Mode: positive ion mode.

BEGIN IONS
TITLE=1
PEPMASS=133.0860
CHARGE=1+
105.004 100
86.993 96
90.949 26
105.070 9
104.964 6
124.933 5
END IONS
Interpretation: Tentative composition C6H13O3+. Much of the strong signal is not assigned to this ion. Observed at 4.4 min.

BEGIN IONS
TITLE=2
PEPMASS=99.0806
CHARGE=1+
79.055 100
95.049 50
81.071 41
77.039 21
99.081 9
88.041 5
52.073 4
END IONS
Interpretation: C6H11O+; most likely C6H10O as [M+H]+. No structure assigned. Observed at 4.4 min.

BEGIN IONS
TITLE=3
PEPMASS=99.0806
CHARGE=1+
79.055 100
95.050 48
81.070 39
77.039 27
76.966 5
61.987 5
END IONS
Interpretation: C6H11O+; most likely C6H10O as [M+H]+. No structure assigned. Observed at 4.5 min.

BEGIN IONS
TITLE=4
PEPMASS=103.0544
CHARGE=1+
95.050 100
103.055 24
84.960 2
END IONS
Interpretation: Tentative composition C8H7+. Much of the strong signal is not assigned to this ion. Observed at 4.5 min.

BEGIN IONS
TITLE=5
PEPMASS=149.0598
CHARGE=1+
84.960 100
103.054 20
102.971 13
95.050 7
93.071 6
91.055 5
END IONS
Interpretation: Composition C9H9O2+; not identified further. Another ion of the same compound would help confirm this. Much of the strong signal is not assigned to this ion. Observed at 4.5 min.

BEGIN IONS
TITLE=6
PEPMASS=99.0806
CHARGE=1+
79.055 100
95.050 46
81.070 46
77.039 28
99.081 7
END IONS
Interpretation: C6H11O+; most likely C6H10O as [M+H]+. No structure assigned. Observed at 4.5 min.

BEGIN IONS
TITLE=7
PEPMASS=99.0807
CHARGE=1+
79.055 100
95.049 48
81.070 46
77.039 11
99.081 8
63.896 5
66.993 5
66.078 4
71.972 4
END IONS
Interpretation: C6H11O+; most likely C6H10O as [M+H]+. No structure assigned. Observed at 4.6 min.

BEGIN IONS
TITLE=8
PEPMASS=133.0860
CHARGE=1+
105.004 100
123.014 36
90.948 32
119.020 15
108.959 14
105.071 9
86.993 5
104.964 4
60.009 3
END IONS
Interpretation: Tentative composition C6H13O3+. Much of the strong signal is not assigned to this ion. Observed at 4.6 min.

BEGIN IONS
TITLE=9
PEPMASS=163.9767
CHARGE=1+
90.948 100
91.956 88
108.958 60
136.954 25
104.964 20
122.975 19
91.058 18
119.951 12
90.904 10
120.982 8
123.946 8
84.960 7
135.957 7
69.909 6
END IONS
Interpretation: Reads as inorganic or metal-containing ion. (p = 0.80). Observed at 4.7 min.

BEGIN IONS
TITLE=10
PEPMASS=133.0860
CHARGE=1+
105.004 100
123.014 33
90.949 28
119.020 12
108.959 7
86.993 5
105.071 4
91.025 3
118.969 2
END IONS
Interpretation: Tentative composition C6H13O3+. Much of the strong signal is not assigned to this ion. Observed at 4.7 min.

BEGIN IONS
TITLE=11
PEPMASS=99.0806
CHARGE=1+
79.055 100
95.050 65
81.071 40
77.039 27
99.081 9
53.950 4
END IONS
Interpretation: C6H11O+; most likely C6H10O as [M+H]+. No structure assigned. Observed at 4.7 min.

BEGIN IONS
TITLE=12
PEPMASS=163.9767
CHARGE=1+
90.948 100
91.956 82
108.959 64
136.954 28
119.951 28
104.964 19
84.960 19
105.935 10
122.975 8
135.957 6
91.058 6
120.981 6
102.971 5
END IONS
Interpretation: Reads as inorganic or metal-containing ion. (p = 0.80). Observed at 4.7 min.

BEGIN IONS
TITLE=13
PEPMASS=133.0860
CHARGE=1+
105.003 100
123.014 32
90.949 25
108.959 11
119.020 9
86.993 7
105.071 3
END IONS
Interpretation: Tentative composition C6H13O3+. Much of the strong signal is not assigned to this ion. Observed at 4.8 min.

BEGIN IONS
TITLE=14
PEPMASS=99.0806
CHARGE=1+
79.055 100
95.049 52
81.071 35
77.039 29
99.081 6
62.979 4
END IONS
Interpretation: C6H11O+; most likely C6H10O as [M+H]+. No structure assigned. Observed at 4.8 min.

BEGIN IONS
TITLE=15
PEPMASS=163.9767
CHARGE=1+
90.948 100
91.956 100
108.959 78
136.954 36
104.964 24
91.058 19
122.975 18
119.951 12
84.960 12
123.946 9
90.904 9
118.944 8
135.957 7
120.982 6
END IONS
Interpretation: Reads as inorganic or metal-containing ion. (p = 0.80). Observed at 4.8 min.

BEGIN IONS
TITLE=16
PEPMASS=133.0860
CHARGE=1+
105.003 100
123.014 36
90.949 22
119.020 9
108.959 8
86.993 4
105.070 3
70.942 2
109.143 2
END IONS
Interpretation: Tentative composition C6H13O3+. Much of the strong signal is not assigned to this ion. Observed at 4.8 min.

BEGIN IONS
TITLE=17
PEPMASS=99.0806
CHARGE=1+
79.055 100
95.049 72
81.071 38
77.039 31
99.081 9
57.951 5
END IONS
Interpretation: C6H11O+; most likely C6H10O as [M+H]+. No structure assigned. Observed at 4.8 min.

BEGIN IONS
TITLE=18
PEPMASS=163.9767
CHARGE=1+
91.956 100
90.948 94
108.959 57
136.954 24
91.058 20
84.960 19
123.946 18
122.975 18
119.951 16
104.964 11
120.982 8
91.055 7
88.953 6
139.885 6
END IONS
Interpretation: Reads as inorganic or metal-containing ion. (p = 0.80). Observed at 4.9 min.

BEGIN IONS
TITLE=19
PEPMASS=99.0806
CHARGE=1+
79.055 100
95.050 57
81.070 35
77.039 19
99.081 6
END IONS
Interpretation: C6H11O+; most likely C6H10O as [M+H]+. No structure assigned. Observed at 4.9 min.

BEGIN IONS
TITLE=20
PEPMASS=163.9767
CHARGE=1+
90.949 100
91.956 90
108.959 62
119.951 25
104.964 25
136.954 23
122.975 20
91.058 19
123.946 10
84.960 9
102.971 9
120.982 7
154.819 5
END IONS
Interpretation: Reads as inorganic or metal-containing ion. (p = 0.80). Observed at 4.9 min.

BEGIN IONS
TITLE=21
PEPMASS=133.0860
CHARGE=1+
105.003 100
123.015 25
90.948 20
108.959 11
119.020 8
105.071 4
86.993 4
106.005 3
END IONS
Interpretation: Tentative composition C6H13O3+. Much of the strong signal is not assigned to this ion. Observed at 4.9 min.

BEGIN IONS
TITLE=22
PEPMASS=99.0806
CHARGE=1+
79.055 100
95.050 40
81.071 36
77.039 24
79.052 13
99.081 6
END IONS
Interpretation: Composition C6H11O+; not identified further. A better scan would help confirm this. Observed at 5.0 min.

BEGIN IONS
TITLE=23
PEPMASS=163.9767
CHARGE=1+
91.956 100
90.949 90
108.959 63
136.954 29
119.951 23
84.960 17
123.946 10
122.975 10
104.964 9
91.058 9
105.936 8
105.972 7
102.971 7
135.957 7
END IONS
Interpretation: Reads as inorganic or metal-containing ion. (p = 0.80). Observed at 5.0 min.

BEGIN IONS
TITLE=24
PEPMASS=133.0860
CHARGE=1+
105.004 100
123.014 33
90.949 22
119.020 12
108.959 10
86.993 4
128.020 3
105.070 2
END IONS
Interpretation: Tentative composition C6H13O3+. Much of the strong signal is not assigned to this ion. Observed at 5.0 min.

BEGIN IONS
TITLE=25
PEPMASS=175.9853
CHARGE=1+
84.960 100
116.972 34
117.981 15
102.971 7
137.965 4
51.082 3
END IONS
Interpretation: Reads as inorganic or metal-containing ion. (p = 0.80). Observed at 5.0 min.

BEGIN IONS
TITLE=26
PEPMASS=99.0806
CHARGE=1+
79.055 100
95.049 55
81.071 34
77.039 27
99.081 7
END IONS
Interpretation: C6H11O+; most likely C6H10O as [M+H]+. No structure assigned. Observed at 5.0 min.

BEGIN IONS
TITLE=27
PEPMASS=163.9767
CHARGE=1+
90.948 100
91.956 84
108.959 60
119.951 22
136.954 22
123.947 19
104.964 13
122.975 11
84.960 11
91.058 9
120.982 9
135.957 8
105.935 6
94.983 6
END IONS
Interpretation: Reads as inorganic or metal-containing ion. (p = 0.80). Observed at 5.1 min.

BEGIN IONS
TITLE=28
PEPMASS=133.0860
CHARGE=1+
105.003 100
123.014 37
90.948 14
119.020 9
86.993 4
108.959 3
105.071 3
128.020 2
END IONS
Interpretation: Tentative composition C6H13O3+. Much of the strong signal is not assigned to this ion. Observed at 5.1 min.

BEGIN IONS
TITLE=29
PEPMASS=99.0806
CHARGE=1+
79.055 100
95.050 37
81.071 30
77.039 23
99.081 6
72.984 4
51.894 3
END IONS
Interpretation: C6H11O+; most likely C6H10O as [M+H]+. No structure assigned. Observed at 5.1 min.

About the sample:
Mass spectrometer: Thermo Fusion
Run type: standard
Material: metabolite standards
Study: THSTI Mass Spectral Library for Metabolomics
